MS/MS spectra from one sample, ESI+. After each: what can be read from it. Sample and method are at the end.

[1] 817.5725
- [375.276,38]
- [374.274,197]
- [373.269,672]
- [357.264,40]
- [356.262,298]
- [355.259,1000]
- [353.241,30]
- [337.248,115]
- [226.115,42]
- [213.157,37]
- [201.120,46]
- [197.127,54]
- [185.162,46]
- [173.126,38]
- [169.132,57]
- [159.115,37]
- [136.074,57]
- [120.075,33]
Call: Tentative composition C48H81O10+. RT = 289 s.
Peak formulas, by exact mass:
373.269 = C24H37O3+
355.259 = C24H35O2+
337.248 = C24H33O+
Possible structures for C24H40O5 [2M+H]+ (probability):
cholic acid, CC(CCC(=O)O)C1CCC2C3C(O)CC4CC(O)CCC4(C)C3CC(O)C12C, p=30%
something else, p=70%

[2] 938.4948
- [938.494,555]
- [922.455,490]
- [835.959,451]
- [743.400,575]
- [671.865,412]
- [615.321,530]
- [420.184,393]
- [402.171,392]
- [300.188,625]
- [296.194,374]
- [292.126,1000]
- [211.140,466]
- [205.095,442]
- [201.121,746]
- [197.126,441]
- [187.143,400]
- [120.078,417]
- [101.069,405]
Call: Small ions: 101.069 C4H9N2O+. RT = 279 s

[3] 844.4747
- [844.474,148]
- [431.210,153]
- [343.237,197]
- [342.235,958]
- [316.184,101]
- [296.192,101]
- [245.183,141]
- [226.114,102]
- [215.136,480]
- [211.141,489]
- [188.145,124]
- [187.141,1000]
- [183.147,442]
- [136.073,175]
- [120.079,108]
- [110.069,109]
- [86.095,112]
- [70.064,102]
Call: Small ions: 86.095 C5H12N+, 70.064 C4H8N+. RT = 278 s

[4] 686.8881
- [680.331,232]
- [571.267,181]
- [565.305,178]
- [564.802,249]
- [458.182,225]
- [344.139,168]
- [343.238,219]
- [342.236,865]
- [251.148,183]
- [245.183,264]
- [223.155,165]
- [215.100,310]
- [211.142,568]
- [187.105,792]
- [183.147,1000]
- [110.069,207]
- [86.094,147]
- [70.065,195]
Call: Small ions: 86.094 C5H12N+, 70.065 C4H8N+. Possible markers: 70.065 (proline immonium). RT = 272 s

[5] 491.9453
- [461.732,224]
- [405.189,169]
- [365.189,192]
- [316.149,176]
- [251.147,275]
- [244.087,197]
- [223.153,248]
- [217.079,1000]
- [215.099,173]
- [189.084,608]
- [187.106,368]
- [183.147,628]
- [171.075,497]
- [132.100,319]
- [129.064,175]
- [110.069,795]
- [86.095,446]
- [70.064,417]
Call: Small ions: 86.095 C5H12N+, 70.064 C4H8N+. Possible markers: 86.095 (leucine or isoleucine immonium), 70.064 (proline immonium). RT = 269 s

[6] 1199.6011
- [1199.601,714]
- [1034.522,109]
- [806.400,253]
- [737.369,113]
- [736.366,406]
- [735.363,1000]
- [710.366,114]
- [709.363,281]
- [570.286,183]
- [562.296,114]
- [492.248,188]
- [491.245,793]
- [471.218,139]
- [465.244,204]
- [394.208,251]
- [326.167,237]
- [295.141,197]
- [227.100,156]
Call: Tentative composition C64H83N10O13+. RT = 286 s.
Possible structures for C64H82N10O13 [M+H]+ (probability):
CC(NC(=O)C(NC(=O)C(Cc1ccccc1)NC(=O)C(N)Cc1ccccc1)C(C)C)C(=O)N1CCCC1C(=O)NC(Cc1ccccc1)C(=O)N1CCCC1C(=O)NC(CCC(=O)O)C(=O)NC(C(=O)NC(Cc1ccccc1)C(=O)O)C(C)C (in silico), p=11%
something else, p=89%

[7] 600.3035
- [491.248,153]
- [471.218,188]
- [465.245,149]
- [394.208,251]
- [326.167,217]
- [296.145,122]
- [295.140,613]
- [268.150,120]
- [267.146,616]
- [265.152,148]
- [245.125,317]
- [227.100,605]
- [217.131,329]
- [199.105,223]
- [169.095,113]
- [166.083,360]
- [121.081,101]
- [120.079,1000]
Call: Not annotated. RT = 285 s

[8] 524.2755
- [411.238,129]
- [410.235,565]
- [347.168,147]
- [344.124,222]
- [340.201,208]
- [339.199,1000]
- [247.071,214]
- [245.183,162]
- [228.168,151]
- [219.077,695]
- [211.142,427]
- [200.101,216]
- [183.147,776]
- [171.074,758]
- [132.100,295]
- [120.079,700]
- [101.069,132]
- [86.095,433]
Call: Small ions: 101.069 C4H9N2O+, 86.095 C5H12N+. Possible markers: 86.095 (leucine or isoleucine immonium). RT = 275 s

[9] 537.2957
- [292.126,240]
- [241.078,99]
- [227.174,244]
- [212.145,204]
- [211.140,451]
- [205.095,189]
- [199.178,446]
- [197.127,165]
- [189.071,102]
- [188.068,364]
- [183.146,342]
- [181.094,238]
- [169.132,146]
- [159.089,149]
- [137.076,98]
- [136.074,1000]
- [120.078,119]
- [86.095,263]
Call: Tentative composition C25H41N6O7+. The call may need more than this one scan. RT = 278 s.
Peak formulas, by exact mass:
227.174 = C12H23N2O2+
205.095 = C11H13N2O2+
199.178 = C11H23N2O+
197.127 = C10H17N2O2+
188.068 = C11H10NO2+
169.132 = C9H17N2O+
159.089 = C10H11N2+
136.074 = C8H10NO+
86.095 = C5H12N+
Possible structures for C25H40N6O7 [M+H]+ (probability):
CCC(C)C(NC(=O)C1CCCN1C(=O)CNC(=O)C1CCCN1)C(=O)NCC(=O)N1CCCC1C(=O)O, p=16%
CC(C)CC(NC(=O)C1CCCN1C(=O)CNC(=O)C1CCCN1)C(=O)NCC(=O)N1CCCC1C(=O)O (in silico), p=4%
something else, p=80%

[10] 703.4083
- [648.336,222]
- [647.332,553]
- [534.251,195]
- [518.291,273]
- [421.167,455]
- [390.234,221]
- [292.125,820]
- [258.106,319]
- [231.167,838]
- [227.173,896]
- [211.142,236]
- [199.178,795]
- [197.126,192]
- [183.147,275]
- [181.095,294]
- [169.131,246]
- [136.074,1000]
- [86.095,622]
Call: Small ions: 86.095 C5H12N+. Possible markers: 86.095 (leucine or isoleucine immonium). RT = 275 s

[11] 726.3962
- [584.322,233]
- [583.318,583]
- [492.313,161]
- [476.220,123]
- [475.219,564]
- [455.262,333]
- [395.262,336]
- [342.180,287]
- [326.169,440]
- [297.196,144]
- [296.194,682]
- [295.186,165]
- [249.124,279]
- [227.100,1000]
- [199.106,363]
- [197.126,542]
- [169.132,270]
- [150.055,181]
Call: Not annotated. RT = 269 s

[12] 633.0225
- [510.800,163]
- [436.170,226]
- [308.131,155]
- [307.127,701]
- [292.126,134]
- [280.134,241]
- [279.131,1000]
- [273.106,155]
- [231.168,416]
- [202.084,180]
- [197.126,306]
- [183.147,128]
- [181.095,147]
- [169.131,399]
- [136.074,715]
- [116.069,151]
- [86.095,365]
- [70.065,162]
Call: Small ions: 116.069 C5H10NO2+, 86.095 C5H12N+, 70.065 C4H8N+. Possible markers: 86.095 (leucine or isoleucine immonium), 70.065 (proline immonium). RT = 271 s

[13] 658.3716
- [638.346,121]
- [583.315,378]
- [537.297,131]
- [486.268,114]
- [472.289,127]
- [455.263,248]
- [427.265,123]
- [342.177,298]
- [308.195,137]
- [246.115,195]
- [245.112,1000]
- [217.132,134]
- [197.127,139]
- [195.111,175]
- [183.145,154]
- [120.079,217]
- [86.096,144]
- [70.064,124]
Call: Small ions: 86.096 C5H12N+, 70.064 C4H8N+. RT = 271 s

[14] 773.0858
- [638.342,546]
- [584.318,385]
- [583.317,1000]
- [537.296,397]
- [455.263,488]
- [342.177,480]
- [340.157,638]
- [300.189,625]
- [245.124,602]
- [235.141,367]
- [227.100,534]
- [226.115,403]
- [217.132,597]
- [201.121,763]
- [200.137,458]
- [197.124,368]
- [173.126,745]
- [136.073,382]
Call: No annotation. RT = 281 s

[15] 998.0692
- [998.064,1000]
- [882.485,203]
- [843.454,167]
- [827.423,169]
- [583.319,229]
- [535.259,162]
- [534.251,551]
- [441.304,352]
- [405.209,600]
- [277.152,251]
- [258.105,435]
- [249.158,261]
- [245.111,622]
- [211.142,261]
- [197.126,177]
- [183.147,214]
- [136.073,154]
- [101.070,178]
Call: Small ions: 101.070 C4H9N2O+. RT = 270 s

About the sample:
Source: Mus musculus
MS platform: impact
Sample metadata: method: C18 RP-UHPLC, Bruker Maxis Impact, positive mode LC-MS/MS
Tags: GNPS, Metabolomics, mus musculus
